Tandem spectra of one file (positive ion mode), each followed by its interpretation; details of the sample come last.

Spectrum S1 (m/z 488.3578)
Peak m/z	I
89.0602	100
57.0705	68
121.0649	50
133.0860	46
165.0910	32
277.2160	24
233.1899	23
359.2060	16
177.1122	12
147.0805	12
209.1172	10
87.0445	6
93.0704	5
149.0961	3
[M+NH4]+ of C26H46O7, probably CC(C)(C)CC(C)(C)c1ccc(OCCOCCOCCOCCOCCOCCO)cc1. Confidence 0.78. It comes off at 602 s.
Candidates for C26H46O7 [M+NH4]+, with the chance of each: CC(C)(C)CC(C)(C)c1ccc(OCCOCCOCCOCCOCCOCCO)cc1: 0.78; not listed: 0.22
Fragment ions: 57.0705 = C4H9+ from *C(C)(C)C; 87.0445 = C4H7O2+; 93.0704 = C7H9+; 121.0649 = C8H9O+; 147.0805 = C10H11O+; 165.0910 = C10H13O2+; 209.1172 = C12H17O3+; 233.1899 = C16H25O+ from *CCOc1ccc(C(C)(C)CC(C)(C)C)cc1

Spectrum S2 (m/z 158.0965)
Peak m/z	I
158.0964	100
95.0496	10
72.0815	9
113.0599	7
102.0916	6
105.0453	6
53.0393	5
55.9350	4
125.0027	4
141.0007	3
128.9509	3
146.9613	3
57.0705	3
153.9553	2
Low-mass fragments fit 57.0705 C4H9+. It comes off at 584 s.

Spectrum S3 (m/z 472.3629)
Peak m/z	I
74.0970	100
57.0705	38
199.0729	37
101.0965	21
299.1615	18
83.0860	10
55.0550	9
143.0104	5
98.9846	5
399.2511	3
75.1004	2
Low-mass fragments fit 101.0965 C6H13O+, 83.0860 C6H11+, 74.0970 C4H12N+. It comes off at 604 s.

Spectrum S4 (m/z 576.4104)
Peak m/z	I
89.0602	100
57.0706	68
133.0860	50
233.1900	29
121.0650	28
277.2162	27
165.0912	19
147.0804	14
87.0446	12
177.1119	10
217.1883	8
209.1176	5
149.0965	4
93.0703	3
[M+NH4]+ of C30H54O9; best candidate, uncertain: Anapoe-X-114, CC(C)(C)CC(C)(C)c1ccc(OCCOCCOCCOCCOCCOCCOCCOCCO)cc1. Confidence 0.53. It comes off at 600 s.
Candidates for C30H54O9 [M+NH4]+, with the chance of each: Anapoe-X-114, CC(C)(C)CC(C)(C)c1ccc(OCCOCCOCCOCCOCCOCCOCCOCCO)cc1: 0.53; CCCCCCCCc1ccc(OCCOCCOCCOCCOCCOCCOCCOCCO)cc1: 0.11; not listed: 0.36
Fragment ions: 57.0706 = C4H9+; 87.0446 = C4H7O2+; 89.0602 = C4H9O2+; 121.0650 = C8H9O+; 133.0860 = C6H13O3+; 147.0804 = C10H11O+; 165.0912 = C10H13O2+; 177.1119 = C8H17O4+; 209.1176 = C12H17O3+; 233.1900 = C16H25O+; 277.2162 = C18H29O2+

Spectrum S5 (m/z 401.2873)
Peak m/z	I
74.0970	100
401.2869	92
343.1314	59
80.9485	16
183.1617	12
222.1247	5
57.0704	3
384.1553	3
Ion formula probably C20H42NaO6+. Another ion of the same compound would help confirm this. Some main peaks are unassigned, so the spectrum may be mixed. It comes off at 595 s.

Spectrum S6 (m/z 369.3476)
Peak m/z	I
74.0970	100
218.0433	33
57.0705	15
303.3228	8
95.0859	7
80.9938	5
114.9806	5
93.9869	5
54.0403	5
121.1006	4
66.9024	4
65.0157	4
The ion is C22H45N2O2+. This scan alone may not settle the call. Confidence 0.91. It comes off at 593 s.
Fragment ions: 57.0705 = C4H9+; 74.0970 = C4H12N+; 95.0859 = C7H11+; 121.1006 = C9H13+

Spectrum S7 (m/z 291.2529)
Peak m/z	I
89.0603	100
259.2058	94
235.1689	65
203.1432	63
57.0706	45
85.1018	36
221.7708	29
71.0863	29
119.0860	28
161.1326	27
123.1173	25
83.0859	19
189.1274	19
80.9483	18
Tentatively 2-[2-(2-decoxyethoxy)ethoxy]ethanol, CCCCCCCCCCOCCOCCOCCO or a related isomer (C16H34O4, [M+H]+). It comes off at 596 s.

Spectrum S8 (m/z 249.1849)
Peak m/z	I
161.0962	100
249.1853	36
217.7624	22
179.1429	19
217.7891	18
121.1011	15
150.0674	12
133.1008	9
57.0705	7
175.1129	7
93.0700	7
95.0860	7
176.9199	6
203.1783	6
Ion C16H25O2+, likely [M+H]+ of C16H24O2; structure open. Confidence 0.73. It comes off at 592 s.
Candidates for C16H24O2 [M+H]+, with the chance of each: 2,5-bis(2-methylbutan-2-yl)cyclohexa-2,5-diene-1,4-dione, CCC(C)(C)C1=CC(=O)C(C(C)(C)CC)=CC1=O: 0.35; 1-(2,2-dimethyl-3H-1-benzofuran-5-yl)-2-methylpentan-1-ol, CCCC(C)C(O)c1ccc2c(c1)CC(C)(C)O2: 0.09; 1-(3,3-dimethyl-2H-1-benzofuran-5-yl)-2-ethylbutan-1-ol, CCC(CC)C(O)c1ccc2c(c1)C(C)(C)CO2: 0.06; not listed: 0.50
Fragment ions: 57.0705 = C4H9+; 93.0700 = C7H9+; 95.0860 = C7H11+; 121.1011 = C9H13+; 133.1008 = C10H13+; 150.0674 = C9H10O2+•; 161.0962 = C11H13O+ loss of C5H12O; 175.1129 = C12H15O+ loss of C4H10O; 179.1429 = C12H19O+ loss of C4H6O; 249.1853 = C16H25O2+ precursor

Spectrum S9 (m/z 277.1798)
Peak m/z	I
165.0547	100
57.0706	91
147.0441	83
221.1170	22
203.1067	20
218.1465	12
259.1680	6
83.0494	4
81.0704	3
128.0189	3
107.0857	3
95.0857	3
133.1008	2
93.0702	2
[M+H]+ of C17H24O3, probably 3,5-Di-tert-butyl-4-hydroxycinnamic acid, (E)-, CC(C)(C)c1cc(C=CC(=O)O)cc(C(C)(C)C)c1O. Likely class: Cinnamic acids and derivatives. Confidence 0.71. It comes off at 582 s.
Candidates for C17H24O3 [M+H]+, with the chance of each: 3,5-Di-tert-butyl-4-hydroxycinnamic acid, (E)-, CC(C)(C)c1cc(C=CC(=O)O)cc(C(C)(C)C)c1O: 0.71; 6,8-ditert-butyl-2-hydroxy-2,3-dihydrochromen-4-one, CC(C)(C)c1cc2c(c(C(C)(C)C)c1)OC(O)CC2=O: 0.04; not listed: 0.25
Fragment ions: 57.0706 = C4H9+ from *C(C)(C)C; 83.0494 = C5H7O+; 147.0441 = C9H7O2+ coumaroyl acylium; 165.0547 = C9H9O3+; 203.1067 = C13H15O2+ loss of C4H10O; 221.1170 = C13H17O3+ from *c1cc(C=CC(=O)O)cc(C(C)(C)C)c1O

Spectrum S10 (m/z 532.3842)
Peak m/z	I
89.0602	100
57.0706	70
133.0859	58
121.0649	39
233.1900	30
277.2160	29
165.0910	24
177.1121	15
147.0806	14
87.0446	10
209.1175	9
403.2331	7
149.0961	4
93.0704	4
[M+NH4]+ of C28H50O8, probably CC(C)(C)CC(C)(C)c1ccc(OCCOCCOCCOCCOCCOCCOCCO)cc1. Likely class: Benzene and substituted derivatives. Confidence 0.78. It comes off at 602 s.
Candidates for C28H50O8 [M+NH4]+, with the chance of each: CC(C)(C)CC(C)(C)c1ccc(OCCOCCOCCOCCOCCOCCOCCO)cc1: 0.78; not listed: 0.22
Fragment ions: 57.0706 = C4H9+ from *C(C)(C)C; 87.0446 = C4H7O2+; 121.0649 = C8H9O+; 147.0806 = C10H11O+; 165.0910 = C10H13O2+; 209.1175 = C12H17O3+; 233.1900 = C16H25O+ from *CCOc1ccc(C(C)(C)CC(C)(C)C)cc1; 277.2160 = C18H29O2+ from *CCOCCOc1ccc(C(C)(C)CC(C)(C)C)cc1; 403.2331 = C20H35O8+ from *c1ccc(OCCOCCOCCOCCOCCOCCOCCO)cc1

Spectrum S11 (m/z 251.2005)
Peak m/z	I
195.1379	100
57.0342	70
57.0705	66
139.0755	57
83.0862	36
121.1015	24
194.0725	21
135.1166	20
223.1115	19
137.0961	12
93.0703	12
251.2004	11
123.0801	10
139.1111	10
Ion C16H27O2+, likely [M+H]+ of C16H26O2; structure open. Confidence 0.77. It comes off at 588 s.
Fragment ions: 57.0342 = C3H5O+; 57.0705 = C4H9+; 83.0862 = C6H11+; 93.0703 = C7H9+; 121.1015 = C9H13+; 123.0801 = C8H11O+; 135.1166 = C10H15+; 137.0961 = C9H13O+; 139.0755 = C8H11O2+; 139.1111 = C9H15O+; 195.1379 = C12H19O2+ loss of C4H8; 251.2004 = C16H27O2+ precursor

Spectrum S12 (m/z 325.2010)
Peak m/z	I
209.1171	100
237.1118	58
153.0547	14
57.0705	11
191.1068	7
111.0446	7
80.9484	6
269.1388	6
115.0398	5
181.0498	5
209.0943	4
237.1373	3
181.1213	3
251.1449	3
Ion C18H29O5+, likely [M+H]+ of C18H28O5; structure open. Confidence 0.82. It comes off at 584 s.
Fragment ions: 57.0705 = C4H9+; 111.0446 = C6H7O2+; 115.0398 = C5H7O3+; 153.0547 = C8H9O3+; 181.0498 = C9H9O4+; 191.1068 = C12H15O2+; 209.1171 = C12H17O3+; 237.1118 = C13H17O4+ loss of C5H12O; 269.1388 = C14H21O5+ loss of C4H8

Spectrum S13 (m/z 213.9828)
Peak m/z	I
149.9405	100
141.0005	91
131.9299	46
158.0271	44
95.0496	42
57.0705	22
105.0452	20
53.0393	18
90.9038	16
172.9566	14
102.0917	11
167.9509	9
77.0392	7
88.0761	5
Reads as inorganic or metal-containing ion. This scan alone may not settle the call. Confidence 0.78. It comes off at 595 s.

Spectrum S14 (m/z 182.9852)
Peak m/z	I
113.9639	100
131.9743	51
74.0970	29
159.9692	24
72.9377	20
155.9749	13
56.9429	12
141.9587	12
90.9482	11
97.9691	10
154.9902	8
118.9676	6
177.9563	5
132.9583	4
Reads as inorganic or metal-containing ion. Confidence 0.80. It comes off at 590 s.

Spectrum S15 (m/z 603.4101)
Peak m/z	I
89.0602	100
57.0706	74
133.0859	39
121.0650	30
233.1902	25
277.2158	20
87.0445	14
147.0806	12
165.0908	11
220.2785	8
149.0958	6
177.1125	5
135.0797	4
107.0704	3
[M+H]+ of C32H58O10; best candidate, uncertain: Igepal CA, CC(C)(C)CC(C)(C)c1ccc(OCCOCCOCCOCCOCCOCCOCCOCCOCCO)cc1. Confidence 0.57. It comes off at 599 s.
Candidates for C32H58O10 [M+H]+, with the chance of each: Igepal CA, CC(C)(C)CC(C)(C)c1ccc(OCCOCCOCCOCCOCCOCCOCCOCCOCCO)cc1: 0.57; not listed: 0.43
Fragment ions: 57.0706 = C4H9+; 87.0445 = C4H7O2+; 89.0602 = C4H9O2+; 121.0650 = C8H9O+; 133.0859 = C6H13O3+; 147.0806 = C10H11O+; 149.0958 = C10H13O+; 165.0908 = C10H13O2+; 177.1125 = C8H17O4+; 233.1902 = C16H25O+

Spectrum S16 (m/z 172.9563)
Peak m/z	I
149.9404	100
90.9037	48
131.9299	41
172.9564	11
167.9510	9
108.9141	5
Reads as inorganic or metal-containing ion. Confidence 0.80. It comes off at 600 s.

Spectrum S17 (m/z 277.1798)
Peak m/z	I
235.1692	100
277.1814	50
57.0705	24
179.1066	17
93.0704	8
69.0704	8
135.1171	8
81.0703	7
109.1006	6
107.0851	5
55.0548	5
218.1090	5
Ion C17H25O3+, likely [M+H]+ of C17H24O3; structure open. Confidence 0.79. It comes off at 607 s.
Candidates for C17H24O3 [M+H]+, with the chance of each: (2,6-ditert-butyl-4-formylphenyl) acetate, CC(=O)Oc1c(C(C)(C)C)cc(C=O)cc1C(C)(C)C: 0.38; (2,4-ditert-butyl-6-formylphenyl) acetate, CC(=O)Oc1c(C=O)cc(C(C)(C)C)cc1C(C)(C)C: 0.05; (3,6-ditert-butyl-2-formylphenyl) acetate, CC(=O)Oc1c(C(C)(C)C)ccc(C(C)(C)C)c1C=O: 0.03; CC(=O)OC=C1C=C(C(C)(C)C)C(=O)C(C(C)(C)C)=C1: 0.03; not listed: 0.51
Fragment ions: 55.0548 = C4H7+; 57.0705 = C4H9+; 69.0704 = C5H9+; 81.0703 = C6H9+; 93.0704 = C7H9+; 107.0851 = C8H11+; 109.1006 = C8H13+; 135.1171 = C10H15+; 179.1066 = C11H15O2+ loss of C6H10O; 235.1692 = C15H23O2+ loss of C2H2O; 277.1814 = C17H25O3+ precursor

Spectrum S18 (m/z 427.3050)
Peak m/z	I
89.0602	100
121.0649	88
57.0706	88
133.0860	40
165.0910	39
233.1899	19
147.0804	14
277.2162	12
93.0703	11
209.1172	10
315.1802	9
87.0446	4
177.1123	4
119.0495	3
[M+H]+ of C24H42O6; best candidate, uncertain: CC(C)(C)CC(C)(C)c1ccc(OCCOCCOCCOCCOCCO)cc1. Confidence 0.69. It comes off at 602 s.
Candidates for C24H42O6 [M+H]+, with the chance of each: CC(C)(C)CC(C)(C)c1ccc(OCCOCCOCCOCCOCCO)cc1: 0.69; not listed: 0.31
Fragment ions: 57.0706 = C4H9+; 87.0446 = C4H7O2+; 93.0703 = C7H9+; 121.0649 = C8H9O+; 147.0804 = C10H11O+; 165.0910 = C10H13O2+; 209.1172 = C12H17O3+; 233.1899 = C16H25O+; 277.2162 = C18H29O2+; 315.1802 = C16H27O6+

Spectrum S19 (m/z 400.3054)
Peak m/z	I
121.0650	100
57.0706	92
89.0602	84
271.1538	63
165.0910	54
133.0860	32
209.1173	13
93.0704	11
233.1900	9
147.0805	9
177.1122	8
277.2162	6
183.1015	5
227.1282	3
[M+NH4]+ of C22H38O5, probably Triton X-45(n=4), CC(C)(C)CC(C)(C)c1ccc(OCCOCCOCCOCCO)cc1. Likely class: Benzene and substituted derivatives. Confidence 0.79. It comes off at 603 s.
Candidates for C22H38O5 [M+NH4]+, with the chance of each: Triton X-45(n=4), CC(C)(C)CC(C)(C)c1ccc(OCCOCCOCCOCCO)cc1: 0.79; not listed: 0.21
Fragment ions: 57.0706 = C4H9+ from *C(C)(C)C; 93.0704 = C7H9+; 121.0650 = C8H9O+; 147.0805 = C10H11O+; 165.0910 = C10H13O2+; 183.1015 = C10H15O3+; 209.1173 = C12H17O3+; 271.1538 = C14H23O5+ from *c1ccc(OCCOCCOCCOCCO)cc1

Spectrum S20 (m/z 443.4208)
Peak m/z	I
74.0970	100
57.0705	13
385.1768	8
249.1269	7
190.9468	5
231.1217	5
Ranked ion formulas (unconfirmed): C26H55N2O3+ (58% of fragment height). If right, neutral C26H54N2O3, [M+H]+. Assuming C26H55N2O3+: fragment formulas: 74.0970 C4H12N+, 57.0705 C4H9+. It comes off at 608 s.

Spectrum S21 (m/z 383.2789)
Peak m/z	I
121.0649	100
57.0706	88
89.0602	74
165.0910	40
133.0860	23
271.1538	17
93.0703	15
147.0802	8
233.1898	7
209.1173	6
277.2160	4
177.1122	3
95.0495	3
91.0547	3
[M+H]+ of C22H38O5, probably Triton X-45(n=4), CC(C)(C)CC(C)(C)c1ccc(OCCOCCOCCOCCO)cc1. Likely class: Benzene and substituted derivatives. Confidence 0.77. It comes off at 603 s.
Candidates for C22H38O5 [M+H]+, with the chance of each: Triton X-45(n=4), CC(C)(C)CC(C)(C)c1ccc(OCCOCCOCCOCCO)cc1: 0.77; not listed: 0.23
Fragment ions: 57.0706 = C4H9+ from *C(C)(C)C; 93.0703 = C7H9+; 121.0649 = C8H9O+; 147.0802 = C10H11O+; 165.0910 = C10H13O2+; 209.1173 = C12H17O3+; 233.1898 = C16H25O+ from *CCOc1ccc(C(C)(C)CC(C)(C)C)cc1; 271.1538 = C14H23O5+ from *c1ccc(OCCOCCOCCOCCO)cc1; 277.2160 = C18H29O2+ from *CCOCCOc1ccc(C(C)(C)CC(C)(C)C)cc1

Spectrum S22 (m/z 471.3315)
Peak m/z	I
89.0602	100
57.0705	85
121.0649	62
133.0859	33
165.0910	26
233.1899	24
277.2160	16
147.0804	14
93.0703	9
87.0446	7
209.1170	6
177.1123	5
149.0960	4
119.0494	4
[M+H]+ of C26H46O7, probably CC(C)(C)CC(C)(C)c1ccc(OCCOCCOCCOCCOCCOCCO)cc1. Confidence 0.77. It comes off at 601 s.
Candidates for C26H46O7 [M+H]+, with the chance of each: CC(C)(C)CC(C)(C)c1ccc(OCCOCCOCCOCCOCCOCCO)cc1: 0.77; not listed: 0.23
Fragment ions: 57.0705 = C4H9+ from *C(C)(C)C; 87.0446 = C4H7O2+; 93.0703 = C7H9+; 121.0649 = C8H9O+; 147.0804 = C10H11O+; 149.0960 = C10H13O+; 165.0910 = C10H13O2+; 209.1170 = C12H17O3+; 233.1899 = C16H25O+ from *CCOc1ccc(C(C)(C)CC(C)(C)C)cc1; 277.2160 = C18H29O2+ from *CCOCCOc1ccc(C(C)(C)CC(C)(C)C)cc1

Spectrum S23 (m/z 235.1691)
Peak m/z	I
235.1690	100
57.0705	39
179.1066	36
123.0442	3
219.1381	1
[M+H]+ of C15H22O2, probably 3,5-Ditert-butyl-4-hydroxybenzaldehyde, CC(C)(C)c1cc(C=O)cc(C(C)(C)C)c1O. Confidence 0.88. It comes off at 598 s.
Candidates for C15H22O2 [M+H]+, with the chance of each: 3,5-Ditert-butyl-4-hydroxybenzaldehyde, CC(C)(C)c1cc(C=O)cc(C(C)(C)C)c1O: 0.88; 3,5-Di-tert-butylsalicylaldehyde, CC(C)(C)c1cc(C=O)c(O)c(C(C)(C)C)c1: 0.06; not listed: 0.06
Fragment ions: 57.0705 = C4H9+ from *C(C)(C)C; 123.0442 = C7H7O2+; 179.1066 = C11H15O2+ from *c1cc(C=O)cc(C(C)(C)C)c1O; 235.1690 = C15H23O2+ precursor

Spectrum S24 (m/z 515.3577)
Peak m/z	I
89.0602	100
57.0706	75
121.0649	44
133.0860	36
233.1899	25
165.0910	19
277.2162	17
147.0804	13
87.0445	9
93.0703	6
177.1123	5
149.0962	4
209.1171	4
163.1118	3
[M+H]+ of C28H50O8, probably CC(C)(C)CC(C)(C)c1ccc(OCCOCCOCCOCCOCCOCCOCCO)cc1. Confidence 0.72. It comes off at 601 s.
Candidates for C28H50O8 [M+H]+, with the chance of each: CC(C)(C)CC(C)(C)c1ccc(OCCOCCOCCOCCOCCOCCOCCO)cc1: 0.72; not listed: 0.28
Fragment ions: 57.0706 = C4H9+ from *C(C)(C)C; 87.0445 = C4H7O2+; 93.0703 = C7H9+; 121.0649 = C8H9O+; 147.0804 = C10H11O+; 149.0962 = C10H13O+; 165.0910 = C10H13O2+; 209.1171 = C12H17O3+; 233.1899 = C16H25O+ from *CCOc1ccc(C(C)(C)CC(C)(C)C)cc1; 277.2162 = C18H29O2+ from *CCOCCOc1ccc(C(C)(C)CC(C)(C)C)cc1

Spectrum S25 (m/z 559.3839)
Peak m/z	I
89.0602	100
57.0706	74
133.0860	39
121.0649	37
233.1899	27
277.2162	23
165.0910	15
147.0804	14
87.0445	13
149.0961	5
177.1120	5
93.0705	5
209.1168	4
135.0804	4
[M+H]+ of C30H54O9, probably Anapoe-X-114, CC(C)(C)CC(C)(C)c1ccc(OCCOCCOCCOCCOCCOCCOCCOCCO)cc1. Confidence 0.70. It comes off at 599 s.
Candidates for C30H54O9 [M+H]+, with the chance of each: Anapoe-X-114, CC(C)(C)CC(C)(C)c1ccc(OCCOCCOCCOCCOCCOCCOCCOCCO)cc1: 0.70; not listed: 0.30
Fragment ions: 57.0706 = C4H9+ from *C(C)(C)C; 87.0445 = C4H7O2+; 89.0602 = C4H9O2+ from *CCOCCO; 93.0705 = C7H9+; 121.0649 = C8H9O+; 133.0860 = C6H13O3+ from *CCOCCOCCO; 147.0804 = C10H11O+; 149.0961 = C10H13O+; 165.0910 = C10H13O2+; 177.1120 = C8H17O4+ from *CCOCCOCCOCCO; 233.1899 = C16H25O+ from *CCOc1ccc(C(C)(C)CC(C)(C)C)cc1; 277.2162 = C18H29O2+ from *CCOCCOc1ccc(C(C)(C)CC(C)(C)C)cc1

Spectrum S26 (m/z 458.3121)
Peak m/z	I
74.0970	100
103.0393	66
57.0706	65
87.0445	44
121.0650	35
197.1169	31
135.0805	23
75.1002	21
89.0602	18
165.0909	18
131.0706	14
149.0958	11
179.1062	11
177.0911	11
Ion formula probably C24H44NO7+. Confidence 0.78. It comes off at 604 s.
Fragment ions: 57.0706 = C4H9+; 87.0445 = C4H7O2+; 103.0393 = C4H7O3+; 121.0650 = C8H9O+; 131.0706 = C6H11O3+; 135.0805 = C9H11O+; 149.0958 = C10H13O+; 165.0909 = C10H13O2+; 177.0911 = C11H13O2+; 179.1062 = C11H15O2+; 197.1169 = C11H17O3+

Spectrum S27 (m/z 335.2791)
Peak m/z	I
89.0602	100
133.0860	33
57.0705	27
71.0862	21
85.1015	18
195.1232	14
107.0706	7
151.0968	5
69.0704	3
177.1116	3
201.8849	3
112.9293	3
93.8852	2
Tentatively 2-[2-[2-(2-decoxyethoxy)ethoxy]ethoxy]ethanol, CCCCCCCCCCOCCOCCOCCOCCO or a related isomer (C18H38O5, [M+H]+). Confidence 0.70. It comes off at 595 s.
Candidates for C18H38O5 [M+H]+, with the chance of each: 2-[2-[2-(2-decoxyethoxy)ethoxy]ethoxy]ethanol, CCCCCCCCCCOCCOCCOCCOCCO: 0.70; not listed: 0.30
Fragment ions: 57.0705 = C4H9+; 71.0862 = C5H11+; 85.1015 = C6H13+; 107.0706 = C4H11O3+; 151.0968 = C6H15O4+; 195.1232 = C8H19O5+

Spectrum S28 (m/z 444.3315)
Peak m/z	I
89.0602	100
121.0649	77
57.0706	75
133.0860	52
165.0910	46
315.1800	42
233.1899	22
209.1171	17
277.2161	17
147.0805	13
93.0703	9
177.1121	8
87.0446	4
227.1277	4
[M+NH4]+ of C24H42O6, probably CC(C)(C)CC(C)(C)c1ccc(OCCOCCOCCOCCOCCO)cc1. Confidence 0.77. It comes off at 602 s.
Candidates for C24H42O6 [M+NH4]+, with the chance of each: CC(C)(C)CC(C)(C)c1ccc(OCCOCCOCCOCCOCCO)cc1: 0.77; not listed: 0.23
Fragment ions: 57.0706 = C4H9+ from *C(C)(C)C; 87.0446 = C4H7O2+; 93.0703 = C7H9+; 121.0649 = C8H9O+; 147.0805 = C10H11O+; 165.0910 = C10H13O2+; 209.1171 = C12H17O3+; 233.1899 = C16H25O+ from *CCOc1ccc(C(C)(C)CC(C)(C)C)cc1; 315.1800 = C16H27O6+ from *c1ccc(OCCOCCOCCOCCOCCO)cc1

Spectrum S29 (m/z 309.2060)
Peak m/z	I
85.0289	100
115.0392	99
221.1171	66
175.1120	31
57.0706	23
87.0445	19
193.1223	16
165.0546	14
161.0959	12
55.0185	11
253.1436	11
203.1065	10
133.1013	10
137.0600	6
Ion C18H29O4+, likely [M+H]+ of C18H28O4; structure open. Confidence 0.83. It comes off at 597 s.
Fragment ions: 55.0185 = C3H3O+; 57.0706 = C4H9+; 85.0289 = C4H5O2+; 87.0445 = C4H7O2+; 115.0392 = C5H7O3+; 133.1013 = C10H13+; 137.0600 = C8H9O2+; 161.0959 = C11H13O+; 165.0546 = C9H9O3+; 175.1120 = C12H15O+; 193.1223 = C12H17O2+; 221.1171 = C13H17O3+ loss of C5H12O; 253.1436 = C14H21O4+ loss of C4H8

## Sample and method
Source given for the study: environmental samples
Mass spectrometer: Q Exactive
Sample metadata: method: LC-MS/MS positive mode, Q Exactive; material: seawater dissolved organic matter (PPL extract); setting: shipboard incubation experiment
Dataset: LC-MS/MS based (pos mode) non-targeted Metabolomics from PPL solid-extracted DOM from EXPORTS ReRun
